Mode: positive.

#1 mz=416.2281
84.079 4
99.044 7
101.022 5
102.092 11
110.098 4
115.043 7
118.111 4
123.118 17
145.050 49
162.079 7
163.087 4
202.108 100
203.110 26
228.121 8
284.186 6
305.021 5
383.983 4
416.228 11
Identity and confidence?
Ion C20H34NO8+, likely [M+H]+ of C20H33NO8; structure open. Elutes at 3.1 min.
Possible structures for C20H33NO8 [M+H]+ (probability): COC(=O)CCC(=O)OC1CC(C)(C)N(CCOC(=O)CCC(=O)O)C(C)(C)C1 (in silico), p=0.18; none of these, p=0.82
Annotated peaks: 416.228 C20H34NO8+ precursor; 284.186 C15H26NO4+ (C5H8O4 lost); 228.121 C11H18NO4+ (C9H16O4 lost); 202.108 C9H16NO4+; 145.050 C6H9O4+; 123.118 C9H15+; 110.098 C7H12N+; 102.092 C5H12NO+; 101.022 C4H5O3+; 99.044 C5H7O2+; 84.079 C5H10N+

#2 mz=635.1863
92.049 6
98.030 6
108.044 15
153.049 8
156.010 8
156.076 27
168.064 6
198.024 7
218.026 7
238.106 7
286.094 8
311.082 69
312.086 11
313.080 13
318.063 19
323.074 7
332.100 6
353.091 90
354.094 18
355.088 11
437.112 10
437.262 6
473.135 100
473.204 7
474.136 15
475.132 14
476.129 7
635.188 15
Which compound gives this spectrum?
Likely COc1cc(NS(=O)(=O)c2ccc(NC3OC(CO)C(OC4OC(CO)C(O)C(O)C4O)C(O)C3O)cc2)nc(OC)n1 or a close isomer (C24H34N4O14S, [M+H]+). Elutes at 3.3 min.
Possible structures for C24H34N4O14S [M+H]+ (probability): COc1cc(NS(=O)(=O)c2ccc(NC3OC(CO)C(OC4OC(CO)C(O)C(O)C4O)C(O)C3O)cc2)nc(OC)n1, p=0.71; none of these, p=0.29
Annotated peaks: 635.188 C24H35N4O14S+ precursor; 473.135 C18H25N4O9S+ (C6H10O5 lost); 156.076 C6H10N3O2+; 153.049 C7H9N2S+; 108.044 C6H6NO+; 92.049 C6H6N+

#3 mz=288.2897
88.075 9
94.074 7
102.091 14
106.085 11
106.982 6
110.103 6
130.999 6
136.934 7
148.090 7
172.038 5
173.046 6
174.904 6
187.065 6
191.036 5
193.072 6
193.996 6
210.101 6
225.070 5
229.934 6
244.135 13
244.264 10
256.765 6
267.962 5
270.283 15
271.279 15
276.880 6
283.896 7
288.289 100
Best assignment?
Best ion formula, uncertain: C17H38NO2+. Elutes at 5.6 min.

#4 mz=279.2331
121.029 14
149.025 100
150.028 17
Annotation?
Best ion formula, uncertain: C18H31O2+. A better scan would help confirm this. Much of the strong signal is not assigned to this ion. Elutes at 7.1 min.

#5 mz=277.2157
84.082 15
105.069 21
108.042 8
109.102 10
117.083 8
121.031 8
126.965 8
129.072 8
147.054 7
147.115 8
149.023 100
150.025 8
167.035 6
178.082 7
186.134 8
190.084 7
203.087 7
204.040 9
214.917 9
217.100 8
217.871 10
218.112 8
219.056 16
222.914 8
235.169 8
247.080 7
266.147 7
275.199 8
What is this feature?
Small ions: 109.102 C8H13+, 84.082 C5H10N+. No confident formula. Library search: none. Elutes at 7.3 min.

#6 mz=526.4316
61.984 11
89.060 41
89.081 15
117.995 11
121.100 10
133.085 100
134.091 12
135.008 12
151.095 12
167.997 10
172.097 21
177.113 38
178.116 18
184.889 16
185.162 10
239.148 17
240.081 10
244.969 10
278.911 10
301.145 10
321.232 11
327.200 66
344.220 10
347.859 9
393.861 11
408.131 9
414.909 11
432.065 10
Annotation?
Ion formula C27H60NO8+; adduct and structure open. Likely class: Organooxygen compounds. A better scan would help confirm this. Elutes at 7.7 min.
Annotated peaks: 327.200 C14H31O8+ (C13H29N lost); 239.148 C10H23O6+; 172.097 C8H14NO3+; 121.100 C9H13+

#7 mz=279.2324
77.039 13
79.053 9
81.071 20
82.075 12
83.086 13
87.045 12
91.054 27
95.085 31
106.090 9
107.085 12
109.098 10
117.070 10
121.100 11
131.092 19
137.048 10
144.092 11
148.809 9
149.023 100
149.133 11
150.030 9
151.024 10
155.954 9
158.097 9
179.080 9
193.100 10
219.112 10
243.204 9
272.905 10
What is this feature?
Best ion formula, uncertain: C18H31O2+. Much of the strong signal is not assigned to this ion. Elutes at 7.8 min.

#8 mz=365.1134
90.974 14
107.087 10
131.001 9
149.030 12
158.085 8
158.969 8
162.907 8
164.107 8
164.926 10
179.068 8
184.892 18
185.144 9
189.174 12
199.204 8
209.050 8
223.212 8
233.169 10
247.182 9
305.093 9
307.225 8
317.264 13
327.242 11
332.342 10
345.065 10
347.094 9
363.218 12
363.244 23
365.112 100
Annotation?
Losses from the precursor: C2H4O2 to 305.093. Small ions: 107.087 C8H11+. No confident formula. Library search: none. Elutes at 9.5 min.

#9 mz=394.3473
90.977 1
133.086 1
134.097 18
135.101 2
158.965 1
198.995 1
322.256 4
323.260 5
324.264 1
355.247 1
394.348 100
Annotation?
Ion C28H44N+, likely [M+H]+ of C28H43N; structure open. A better scan would help confirm this. Elutes at 10.1 min.
Possible structures for C28H43N [M+H]+ (probability): DODPA, CC(C)(C)CC(C)(C)c1ccc(Nc2ccc(C(C)(C)CC(C)(C)C)cc2)cc1, p=0.30; CCC(C)CC(C)(C)c1ccc(Nc2ccc(C(C)(C)CC(C)(C)C)cc2)cc1, p=0.06; none of these, p=0.64
Annotated peaks: 394.348 C28H44N+ precursor; 322.256 C23H32N+ (C5H12 lost); 134.097 C9H12N+

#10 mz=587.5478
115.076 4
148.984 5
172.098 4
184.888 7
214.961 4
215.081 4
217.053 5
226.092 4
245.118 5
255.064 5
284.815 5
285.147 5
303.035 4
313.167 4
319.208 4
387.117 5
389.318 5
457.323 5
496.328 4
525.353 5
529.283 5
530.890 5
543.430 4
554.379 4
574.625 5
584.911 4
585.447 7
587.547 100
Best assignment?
Ion formula C36H72N2NaO2+; adduct and structure open. Another ion of the same compound would help confirm this. Elutes at 10.3 min.

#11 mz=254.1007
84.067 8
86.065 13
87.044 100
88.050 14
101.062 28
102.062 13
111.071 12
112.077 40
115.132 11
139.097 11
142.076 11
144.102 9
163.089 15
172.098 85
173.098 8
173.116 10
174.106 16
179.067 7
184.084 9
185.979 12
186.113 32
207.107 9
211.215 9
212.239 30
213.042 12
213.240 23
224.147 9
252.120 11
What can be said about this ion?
Ion C10H17NNaO5+, likely [M+Na]+ of C10H17NO5; structure open. A better scan would help confirm this. Elutes at 11.4 min.
Possible structures for C10H17NO5 [M+Na]+ (probability): 2-[acetyl(2-acetyloxyethyl)amino]ethyl acetate, CC(=O)OCCN(CCOC(C)=O)C(C)=O, p=0.37; none of these, p=0.63
Annotated peaks: 186.113 C9H16NO3+ (CHNaO2 lost); 179.067 C8H12NaO3+ (C2H5NO2 lost); 173.116 C9H17O3+ (CNNaO2 lost); 172.098 C8H14NO3+ (C2H3NaO2 lost); 144.102 C7H14NO2+ (C3H3NaO3 lost); 112.077 C6H10NO+ (C4H7NaO4 lost); 87.044 C4H7O2+ (C6H10NNaO3 lost)

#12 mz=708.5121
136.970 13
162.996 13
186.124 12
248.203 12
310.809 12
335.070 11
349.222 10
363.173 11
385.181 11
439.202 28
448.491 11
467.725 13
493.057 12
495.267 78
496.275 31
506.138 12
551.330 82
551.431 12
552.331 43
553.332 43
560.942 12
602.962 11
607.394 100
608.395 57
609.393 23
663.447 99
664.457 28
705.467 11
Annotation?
Tentative formulas, best first: C37H76NO7P2+ (87% of fragment height). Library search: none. Elutes at 11.5 min.

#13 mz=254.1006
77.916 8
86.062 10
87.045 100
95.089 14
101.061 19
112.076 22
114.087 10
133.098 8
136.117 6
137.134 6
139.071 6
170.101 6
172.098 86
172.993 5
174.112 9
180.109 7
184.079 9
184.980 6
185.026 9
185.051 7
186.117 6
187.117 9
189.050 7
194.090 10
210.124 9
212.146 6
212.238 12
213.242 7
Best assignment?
Ion C10H17NNaO5+, likely [M+Na]+ of C10H17NO5; structure open. A better scan would help confirm this. Elutes at 11.9 min.
Possible structures for C10H17NO5 [M+Na]+ (probability): 2-[acetyl(2-acetyloxyethyl)amino]ethyl acetate, CC(=O)OCCN(CCOC(C)=O)C(C)=O, p=0.37; none of these, p=0.63
Annotated peaks: 174.112 C8H16NO3+ (C2HNaO2 lost); 172.098 C8H14NO3+ (C2H3NaO2 lost); 112.076 C6H10NO+ (C4H7NaO4 lost); 101.061 C5H9O2+ (C5H8NNaO3 lost); 87.045 C4H7O2+ (C6H10NNaO3 lost); 86.062 C4H8NO+ (C6H9NaO4 lost)

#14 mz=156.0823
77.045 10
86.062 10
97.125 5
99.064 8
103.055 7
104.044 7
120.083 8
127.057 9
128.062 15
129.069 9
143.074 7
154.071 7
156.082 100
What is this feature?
[M+H]+ of C11H9N; best candidate, uncertain: 4-phenylpyridine, c1ccc(-c2ccncc2)cc1. Elutes at 12.0 min.

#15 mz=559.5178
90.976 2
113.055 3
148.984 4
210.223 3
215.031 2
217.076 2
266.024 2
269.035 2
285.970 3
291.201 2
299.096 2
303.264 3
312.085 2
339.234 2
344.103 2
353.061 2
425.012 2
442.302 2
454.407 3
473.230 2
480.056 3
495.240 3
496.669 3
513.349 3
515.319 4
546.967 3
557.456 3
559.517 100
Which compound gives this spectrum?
Best ion formula, uncertain: C34H68N2NaO2+. Another ion of the same compound would help confirm this. Elutes at 12.8 min.

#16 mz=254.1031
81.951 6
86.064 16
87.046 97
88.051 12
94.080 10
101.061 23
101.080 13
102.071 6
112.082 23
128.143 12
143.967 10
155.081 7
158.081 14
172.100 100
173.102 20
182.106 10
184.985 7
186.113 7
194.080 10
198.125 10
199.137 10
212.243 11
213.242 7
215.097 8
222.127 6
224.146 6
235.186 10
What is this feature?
Best ion formula, uncertain: C10H17NNaO5+. A better scan would help confirm this. Elutes at 13.0 min.

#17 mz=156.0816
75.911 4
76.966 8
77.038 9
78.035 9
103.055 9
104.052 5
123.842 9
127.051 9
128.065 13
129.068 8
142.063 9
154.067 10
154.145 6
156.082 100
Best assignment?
Ion C11H10N+, likely [M+H]+ of C11H9N; structure open. Elutes at 13.7 min.

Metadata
Sample origin: Homo sapiens
Acquired on: maXis
Study design: Untargeted LC-MS metabolomics of human breast milk samples to detect maternal drugs and dietary compounds in milk. The runs are milk samples from mothers plus blanks; there is no experimental group design.
Material: breast milk
Method: RPLC positive mode, maXis impact HD
Dataset: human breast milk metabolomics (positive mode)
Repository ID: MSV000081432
